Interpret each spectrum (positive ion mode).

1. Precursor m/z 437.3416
HIGH (>40%): [437.3417 [precursor]]
MID (10-40%): [149.0967 [C10H13O+] 287.2368 [C20H31O+]]
LOW (<10%): [95.0859 [C7H11+] 107.0856 [C8H11+] 109.1008 [C8H13+] 119.0846 [C9H11+] 121.1015 [C9H13+] 123.1189 [C9H15+] 135.0811 [C9H11O+] 135.1171 [C10H15+] 137.1333 [C10H17+] 147.1162 [C11H15+] 149.1343 [C11H17+] 159.1168 [C12H15+] 161.1323 [C12H17+] 163.1464 173.1332 [C13H17+] 175.1490 [C13H19+] 177.1640 [C13H21+] 187.1484 [C14H19+] 189.1646 [C14H21+] 191.1781 [C14H23+] 215.1802 [C16H23+] 231.2114 [C17H27+] 233.1884 [C16H25O+] 235.1685 [C15H23O2+] 247.2077 [C17H27O+] 259.2047 [C18H27O+] 261.2212 [C18H29O+] 273.2220 [C19H29O+] 285.2204 [C20H29O+] 301.2539 [C21H33O+] 303.2296 [C20H31O2+] 419.3313 [C30H43O+ (H2O lost)] 423.3611]
Assignment: Ion formula C30H45O2+; adduct and structure open. A better scan would help confirm this. (p = 0.98). Retention time: 8.9 min.
Structure candidates for C30H44O2 [M+H]+, most likely first: CC1CCC2(C)CCC3(C)C(=CC(=O)C4C5(C)C=CC(=O)C(C)(C)C5CCC43C)C2C1C (in silico): 8%; CC1(C)CCC2(C)CCC3(C)C(=CC(=O)C4C5(C)C=CC(=O)C(C)(C)C5CCC43C)C2C1 (in silico): 5%; something else: 87%

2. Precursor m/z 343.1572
HIGH (>40%): [105.0347 [C7H5O+] 163.0774 [C10H11O2+]]
MID (10-40%): [164.0798]
LOW (<10%): [106.0385 324.3591]
Assignment: [M+H]+ of C20H22O5; best candidate, uncertain: Di(propylene glycol) dibenzoate, CC(COCC(C)OC(=O)c1ccccc1)OC(=O)c1ccccc1. Likely class: Benzene and substituted derivatives. (p = 0.61). Retention time: 8.4 min.
Structure candidates for C20H22O5 [M+H]+, most likely first: Di(propylene glycol) dibenzoate, CC(COCC(C)OC(=O)c1ccccc1)OC(=O)c1ccccc1: 61%; 2-(2-benzoyloxypropoxy)propyl benzoate, CC(COC(=O)c1ccccc1)OCC(C)OC(=O)c1ccccc1: 11%; 3-(3-benzoyloxypropoxy)propyl benzoate, O=C(OCCCOCCCOC(=O)c1ccccc1)c1ccccc1: 10%; 2-(1-benzoyloxypropan-2-yloxy)propyl benzoate, CC(COC(=O)c1ccccc1)OC(C)COC(=O)c1ccccc1: 9%; something else: 9%

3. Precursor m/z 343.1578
HIGH (>40%): [105.0344 [C7H5O+] 163.0772 [C10H11O2+]]
MID (10-40%): [164.0812]
LOW (<10%): [106.0400 341.2689]
Assignment: [M+H]+ of C20H22O5; best candidate, uncertain: Di(propylene glycol) dibenzoate, CC(COCC(C)OC(=O)c1ccccc1)OC(=O)c1ccccc1. Likely class: Benzene and substituted derivatives. (p = 0.61). Retention time: 8.9 min.
Structure candidates for C20H22O5 [M+H]+, most likely first: Di(propylene glycol) dibenzoate, CC(COCC(C)OC(=O)c1ccccc1)OC(=O)c1ccccc1: 61%; 2-(2-benzoyloxypropoxy)propyl benzoate, CC(COC(=O)c1ccccc1)OCC(C)OC(=O)c1ccccc1: 11%; 3-(3-benzoyloxypropoxy)propyl benzoate, O=C(OCCCOCCCOC(=O)c1ccccc1)c1ccccc1: 10%; 2-(1-benzoyloxypropan-2-yloxy)propyl benzoate, CC(COC(=O)c1ccccc1)OC(C)COC(=O)c1ccccc1: 9%; something else: 9%

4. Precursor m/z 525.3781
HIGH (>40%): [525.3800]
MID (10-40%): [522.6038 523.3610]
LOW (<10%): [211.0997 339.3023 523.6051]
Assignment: Ion formula probably C28H54NaO7+. A better scan would help confirm this. Retention time: 8.6 min.

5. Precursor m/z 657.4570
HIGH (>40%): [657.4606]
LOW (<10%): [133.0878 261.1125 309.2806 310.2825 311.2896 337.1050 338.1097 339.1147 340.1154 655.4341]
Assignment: Ion formula probably C34H66NaO10+. A better scan would help confirm this. Retention time: 8.5 min.

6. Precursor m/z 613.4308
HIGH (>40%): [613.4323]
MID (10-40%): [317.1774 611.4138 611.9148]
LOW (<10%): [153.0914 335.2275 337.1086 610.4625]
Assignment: Ion formula probably C32H62NaO9+. Another ion of the same compound would help confirm this. Retention time: 8.6 min.

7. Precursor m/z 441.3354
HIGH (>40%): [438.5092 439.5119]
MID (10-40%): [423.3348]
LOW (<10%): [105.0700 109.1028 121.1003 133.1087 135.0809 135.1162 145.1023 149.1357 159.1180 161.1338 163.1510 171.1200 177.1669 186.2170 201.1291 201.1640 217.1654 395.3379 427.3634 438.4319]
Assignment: Ion formula probably C29H45O3+. A better scan would help confirm this. Some main peaks are unassigned, so the spectrum may be mixed. Retention time: 8.3 min.

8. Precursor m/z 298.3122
HIGH (>40%): [256.2651 [C16H34NO+ (C3H6 lost)] 298.3138 [precursor]]
MID (10-40%): [257.2671]
Assignment: Ion C19H40NO+, likely [M+H]+ of C19H39NO; structure open. (p = 0.88). Retention time: 8.8 min.

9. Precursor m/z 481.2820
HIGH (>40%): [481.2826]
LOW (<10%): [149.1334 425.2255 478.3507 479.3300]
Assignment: Ion formula probably C32H37N2O2+. A better scan would help confirm this. Retention time: 8.3 min.

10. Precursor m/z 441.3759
HIGH (>40%): [438.5070 439.5116]
MID (10-40%): [95.0864 [C7H11+] 107.0858 [C8H11+] 109.1031 [C8H13+] 119.0861 [C9H11+] 121.1026 [C9H13+] 123.1181 [C9H15+] 133.1010 [C10H13+] 135.1186 [C10H15+] 137.1348 [C10H17+] 145.1026 [C11H13+] 147.1194 149.1345 [C11H17+] 159.1190 [C12H15+] 161.1367 171.1185 [C13H15+] 173.1348 [C13H17+] 175.1489 [C13H19+] 187.1477 [C14H19+] 189.1643 [C14H21+] 191.1803 [C14H23+] 199.1498 [C15H19+] 201.1672 203.1825 [C15H23+] 205.1979 [C15H25+] 217.1599 [C15H21O+] 219.1753 [C15H23O+] 231.2139 [C17H27+] 235.1712 [C15H23O2+] 327.2684 [C23H35O+] 405.3560 [C30H45+ (2 H2O lost)] 406.3556 423.3661 [C30H47O+ (H2O lost)] 439.3208 441.3802]
Assignment: Ion formula C30H49O2+; adduct and structure open. A better scan would help confirm this. (p = 0.96). Retention time: 8.4 min.
Structure candidates for C30H52O4 [M+H-2H2O]+, most likely first: Protopanaxatriol, CC(C)=CCCC(C)(O)C1CCC2(C)C1C(O)CC1C3(C)CCC(O)C(C)(C)C3C(O)CC12C: 30%; something else: 70%

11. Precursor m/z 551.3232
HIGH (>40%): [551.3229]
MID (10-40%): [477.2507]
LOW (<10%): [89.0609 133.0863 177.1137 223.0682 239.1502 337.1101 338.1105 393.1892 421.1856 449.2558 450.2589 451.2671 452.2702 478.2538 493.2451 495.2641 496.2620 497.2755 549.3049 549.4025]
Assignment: Precursor loses C4H8 to 495.2641. Low-mass fragments fit 89.0609 C4H9O2+. Retention time: 8.4 min.

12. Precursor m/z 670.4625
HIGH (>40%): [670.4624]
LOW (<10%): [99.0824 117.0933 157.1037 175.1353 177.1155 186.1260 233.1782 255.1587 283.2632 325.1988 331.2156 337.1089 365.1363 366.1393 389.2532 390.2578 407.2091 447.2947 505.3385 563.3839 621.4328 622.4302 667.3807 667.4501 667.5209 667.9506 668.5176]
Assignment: Low-mass fragments fit 117.0933 C6H13O2+, 99.0824 C6H11O+. Retention time: 8.8 min.

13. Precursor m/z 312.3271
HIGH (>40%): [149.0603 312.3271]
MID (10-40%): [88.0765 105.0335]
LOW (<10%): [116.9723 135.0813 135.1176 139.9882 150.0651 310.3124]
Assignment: Ion formula C20H42NO+; adduct and structure open. A better scan would help confirm this. Retention time: 8.9 min.

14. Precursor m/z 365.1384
HIGH (>40%): [365.1387 [precursor]]
MID (10-40%): [133.1022 [C10H13+] 145.1019 [C11H13+] 159.1174 [C12H15+]]
LOW (<10%): [79.0549 [C6H7+] 81.0552 81.0707 [C6H9+] 91.0557 [C7H7+] 95.0860 [C7H11+] 105.0352 [C7H5O+] 105.0704 [C8H9+] 107.0870 [C8H11+] 109.1025 [C8H13+] 117.0702 [C9H9+] 119.0859 [C9H11+] 123.1184 130.0797 131.0859 [C10H11+] 135.1177 [C10H15+] 147.1178 [C11H15+] 149.1328 157.1016 [C12H13+] 161.1335 173.1312 199.1504 227.1809 243.1036 [C15H15O3+] 255.2133]
Assignment: Ion formula probably C22H21O5+. (p = 0.64). Retention time: 8.8 min.

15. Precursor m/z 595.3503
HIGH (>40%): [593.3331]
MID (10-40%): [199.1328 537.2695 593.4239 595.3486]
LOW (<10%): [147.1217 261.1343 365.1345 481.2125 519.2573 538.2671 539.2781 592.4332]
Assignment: Ion formula probably C30H52NaO10+. Retention time: 8.9 min.

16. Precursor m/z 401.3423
HIGH (>40%): [399.3082 401.3440 [precursor]]
MID (10-40%): [95.0859 [C7H11+] 107.0868 [C8H11+] 135.1171 [C10H15+] 157.0995 159.1174 [C12H15+] 175.1124 [C12H15O+] 291.2661 [C20H35O+] 365.3213 [C27H41+ (2 H2O lost)] 383.3314 [C27H43O+ (H2O lost)] 384.3315]
LOW (<10%): [81.0707 [C6H9+] 83.0860 [C6H11+] 105.0339 [C7H5O+] 109.0997 [C8H13+] 121.0990 133.1021 [C10H13+] 145.1033 [C11H13+] 147.1195 149.0960 [C10H13O+] 161.0967 [C11H13O+] 161.1305 163.0774 [C10H11O2+] 163.1115 [C11H15O+] 163.1487 [C12H19+] 171.1191 [C13H15+] 173.1320 [C13H17+] 177.1281 [C12H17O+] 185.1327 [C14H17+] 197.1315 [C15H17+] 211.1490 [C16H19+] 219.2121 [C16H27+] 239.1794 247.2399 303.2663 [C21H35O+ (C6H10O lost)]]
Assignment: Ion formula C27H45O2+; adduct and structure open. Likely class: Steroids and steroid derivatives. (p = 0.99). Retention time: 9.0 min.
Structure candidates for C27H44O2 [M+H]+, most likely first: alfacalcidol, C=C1C(=CC=C2CCCC3(C)C2CCC3C(C)CCCC(C)C)CC(O)CC1O: 25%; 7-Oxocholesterol, CC(C)CCCC(C)C1CCC2C3C(=O)C=C4CC(O)CCC4(C)C3CCC12C: 15%; CC(C)CCCC(C)C1CCC2C3CC=C4CC(O)CC(=O)C4(C)C3CCC12C: 5%; something else: 55%

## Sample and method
Source: Homo sapiens
Instrument: maXis
Preparation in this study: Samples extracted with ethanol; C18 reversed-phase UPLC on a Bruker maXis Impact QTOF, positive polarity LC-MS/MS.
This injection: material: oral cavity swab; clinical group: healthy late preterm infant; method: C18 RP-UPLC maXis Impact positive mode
